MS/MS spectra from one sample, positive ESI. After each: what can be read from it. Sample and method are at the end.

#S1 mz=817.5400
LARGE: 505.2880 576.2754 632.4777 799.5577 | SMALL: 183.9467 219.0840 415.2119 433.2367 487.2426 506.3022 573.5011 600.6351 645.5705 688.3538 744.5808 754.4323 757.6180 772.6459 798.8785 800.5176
Losses from the precursor: NH3 to 800.5176. Ion C48H73N4O7+, likely [M+NH4]+ of C48H69N3O7; structure open. This ion alone may not settle the call. (p = 0.76). Elutes at 2088 s.

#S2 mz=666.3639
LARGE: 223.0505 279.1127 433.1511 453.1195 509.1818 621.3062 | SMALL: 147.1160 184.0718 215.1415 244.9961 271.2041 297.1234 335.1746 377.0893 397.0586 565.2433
Losses from the precursor: C2H7N to 621.3062. Small ions: 147.1160 C11H15+. Candidate ion formulas, none certain: C35H58NO7P2+ (score 0.28, explains 100%). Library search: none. Elutes at 2092 s.

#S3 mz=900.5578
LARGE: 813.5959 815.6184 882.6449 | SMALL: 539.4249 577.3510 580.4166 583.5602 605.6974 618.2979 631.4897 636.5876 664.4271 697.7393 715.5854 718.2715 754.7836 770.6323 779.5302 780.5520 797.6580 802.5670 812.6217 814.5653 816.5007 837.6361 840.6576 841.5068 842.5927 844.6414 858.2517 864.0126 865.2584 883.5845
Best ion formula, uncertain: C47H83NO13P+. This ion alone may not settle the call. Elutes at 2099 s.

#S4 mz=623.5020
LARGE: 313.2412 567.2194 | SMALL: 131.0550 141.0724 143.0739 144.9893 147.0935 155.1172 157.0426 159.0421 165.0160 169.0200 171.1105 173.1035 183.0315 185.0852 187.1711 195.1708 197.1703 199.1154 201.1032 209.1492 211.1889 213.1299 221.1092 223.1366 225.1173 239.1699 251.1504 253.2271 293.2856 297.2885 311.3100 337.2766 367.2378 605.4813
The ion is C41H67O4+. This scan alone may not settle the call. Some main peaks are unassigned, so the spectrum may be mixed. Elutes at 2100 s.

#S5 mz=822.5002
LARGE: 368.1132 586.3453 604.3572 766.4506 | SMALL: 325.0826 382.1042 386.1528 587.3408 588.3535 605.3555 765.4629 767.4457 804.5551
Ion C48H69N3NaO7+, likely [M+Na]+ of C48H69N3O7; structure open. This scan alone may not settle the call. (p = 0.83). Elutes at 2101 s.
Possible structures for C48H69N3O7 [M+Na]+ (probability): 0.05 CC(C)(C)c1cc(Cn2c(=O)n(Cc3cc(C(C)(C)C)c(O)c(C(C)(C)C)c3)c(=O)n(Cc3cc(C(C)(C)C)c(O)c(C(C)(C)CO)c3)c2=O)cc(C(C)(C)C)c1O (in silico); 0.03 CC(C)(C)c1cc(Cn2c(=O)n(Cc3cc(C(C)(C)C)c(O)c(C(C)(C)C)c3)c(=O)n(C(O)c3cc(C(C)(C)C)c(O)c(C(C)(C)C)c3)c2=O)cc(C(C)(C)C)c1O (in silico); 0.03 CC(C)(C)c1cc(Cn2c(=O)n(Cc3cc(C(C)(C)C)c(O)c(C(C)(C)C)c3)c(=O)n(Cc3cc(C(C)(C)C)c(O)c(C(C)(C)C)c3O)c2=O)cc(C(C)(C)C)c1O (in silico); 0.89 not listed

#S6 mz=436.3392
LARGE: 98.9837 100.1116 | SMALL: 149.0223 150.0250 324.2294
Best ion formula, uncertain: C26H46NO4+. This ion alone may not settle the call. (p = 0.62). Elutes at 2119 s.

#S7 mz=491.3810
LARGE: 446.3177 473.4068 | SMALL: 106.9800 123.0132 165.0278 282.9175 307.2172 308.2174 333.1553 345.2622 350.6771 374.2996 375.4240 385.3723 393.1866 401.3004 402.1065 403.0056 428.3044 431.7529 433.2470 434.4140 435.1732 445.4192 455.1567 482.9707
Best ion formula, uncertain: C29H51N2O4+. This scan alone may not settle the call. Elutes at 2122 s.

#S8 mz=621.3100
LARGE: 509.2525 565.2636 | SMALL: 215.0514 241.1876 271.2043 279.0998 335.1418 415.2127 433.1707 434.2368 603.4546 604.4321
Candidate ion formulas, none certain: C33H46N2NaO8+ (score 0.10, explains 76%). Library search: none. Elutes at 2128 s.

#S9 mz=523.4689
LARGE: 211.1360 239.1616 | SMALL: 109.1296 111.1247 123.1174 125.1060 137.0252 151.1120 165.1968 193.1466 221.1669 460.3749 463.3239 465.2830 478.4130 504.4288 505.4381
The ion is C33H63O4+. This scan alone may not settle the call. Elutes at 2134 s.

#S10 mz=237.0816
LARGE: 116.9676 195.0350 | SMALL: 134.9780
Probably not a sample metabolite as such: calcium adduct ion, CaC8H21O3S+. (p = 0.93). Elutes at 2134 s.

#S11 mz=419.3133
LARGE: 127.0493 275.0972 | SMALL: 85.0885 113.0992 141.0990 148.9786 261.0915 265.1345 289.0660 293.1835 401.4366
Best ion formula, uncertain: C26H43O4+. This scan alone may not settle the call. Some main peaks are unassigned, so the spectrum may be mixed. Elutes at 2136 s.

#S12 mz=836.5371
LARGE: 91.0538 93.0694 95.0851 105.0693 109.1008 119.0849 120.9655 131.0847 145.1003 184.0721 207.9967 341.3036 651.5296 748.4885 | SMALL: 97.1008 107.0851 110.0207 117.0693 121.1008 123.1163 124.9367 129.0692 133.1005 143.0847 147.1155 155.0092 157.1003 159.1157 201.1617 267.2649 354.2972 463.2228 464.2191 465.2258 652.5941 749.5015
A weak lead: PS 40:6, C46H78NO10P, [M+H]+. (p = 0.66). Elutes at 2142 s.

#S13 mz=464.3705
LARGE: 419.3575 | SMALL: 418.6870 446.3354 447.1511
Best ion formula, uncertain: C28H50NO4+. Some main peaks are unassigned, so the spectrum may be mixed. Elutes at 2144 s.

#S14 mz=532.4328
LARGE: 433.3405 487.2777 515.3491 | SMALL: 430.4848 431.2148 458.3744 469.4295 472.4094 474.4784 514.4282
Best ion formula, uncertain: C33H58NO4+. Some main peaks are unassigned, so the spectrum may be mixed. Elutes at 2146 s.

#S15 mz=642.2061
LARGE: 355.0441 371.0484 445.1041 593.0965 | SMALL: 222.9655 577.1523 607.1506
Likely siloxane background ion. This scan alone may not settle the call. (p = 0.93). Elutes at 2148 s.

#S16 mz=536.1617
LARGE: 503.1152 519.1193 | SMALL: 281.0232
Likely siloxane background ion. This scan alone may not settle the call. (p = 0.93). Elutes at 2153 s.

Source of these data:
Species: Mus musculus
Acquired on: LTQ Orbitrap Velos
This injection: time: 1 days; material: lung; method: lipidomics LC-MS/MS positive mode, LTQ Orbitrap Velos
Project: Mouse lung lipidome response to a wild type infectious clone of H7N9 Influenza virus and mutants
Tags: omics, lipidomics, H7N9
Accession: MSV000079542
